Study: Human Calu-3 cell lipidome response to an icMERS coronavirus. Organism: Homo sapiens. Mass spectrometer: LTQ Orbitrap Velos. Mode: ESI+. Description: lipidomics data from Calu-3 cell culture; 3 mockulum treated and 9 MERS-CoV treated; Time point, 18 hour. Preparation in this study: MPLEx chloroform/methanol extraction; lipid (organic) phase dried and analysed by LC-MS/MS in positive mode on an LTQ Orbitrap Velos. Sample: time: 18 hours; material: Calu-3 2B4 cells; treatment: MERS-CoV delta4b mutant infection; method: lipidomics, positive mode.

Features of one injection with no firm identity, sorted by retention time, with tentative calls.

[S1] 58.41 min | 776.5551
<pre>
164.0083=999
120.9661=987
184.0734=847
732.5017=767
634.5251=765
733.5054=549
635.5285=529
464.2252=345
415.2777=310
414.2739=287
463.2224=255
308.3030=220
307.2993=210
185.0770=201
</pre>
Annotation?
Best ion formula, uncertain: C43H80NNaO7P+. Another ion of the same compound would help confirm this.

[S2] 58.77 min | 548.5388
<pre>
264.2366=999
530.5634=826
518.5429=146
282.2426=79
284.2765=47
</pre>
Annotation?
Composition C36H70NO2+; not identified further. This scan alone may not settle the call. Much of the strong signal is not assigned to this ion.

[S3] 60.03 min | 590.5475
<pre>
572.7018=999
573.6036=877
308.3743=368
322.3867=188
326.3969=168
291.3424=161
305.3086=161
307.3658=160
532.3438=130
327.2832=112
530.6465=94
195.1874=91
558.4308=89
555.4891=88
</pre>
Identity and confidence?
Composition C36H73NNaO3+; not identified further. Another ion of the same compound would help confirm this.

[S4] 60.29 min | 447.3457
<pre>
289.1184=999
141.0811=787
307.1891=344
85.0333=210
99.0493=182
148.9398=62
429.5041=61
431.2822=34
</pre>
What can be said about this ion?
Ion C28H47O4+, likely [M+H]+ of C28H46O4; structure open. Much of the strong signal is not assigned to this ion.

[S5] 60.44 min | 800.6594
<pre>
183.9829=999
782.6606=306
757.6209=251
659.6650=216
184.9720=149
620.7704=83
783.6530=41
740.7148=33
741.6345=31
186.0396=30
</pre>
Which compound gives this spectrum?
Best ion formula, uncertain: C46H90NO9+.

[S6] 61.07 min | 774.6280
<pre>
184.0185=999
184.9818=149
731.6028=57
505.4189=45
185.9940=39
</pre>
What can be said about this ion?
Best ion formula, uncertain: C44H87NO7P+. The selected precursor is its M+2 isotope peak.

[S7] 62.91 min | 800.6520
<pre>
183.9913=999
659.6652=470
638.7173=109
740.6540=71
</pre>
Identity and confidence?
Best ion formula, uncertain: C46H91NO7P+. This scan alone may not settle the call. Confidence 0.70.
Peak formulas, by exact mass: 183.9913 C7H5O4P+•

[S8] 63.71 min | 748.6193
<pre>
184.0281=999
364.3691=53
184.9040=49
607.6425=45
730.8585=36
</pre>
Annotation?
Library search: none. Formula candidates: C42H87NO7P+ (51% of fragment height).
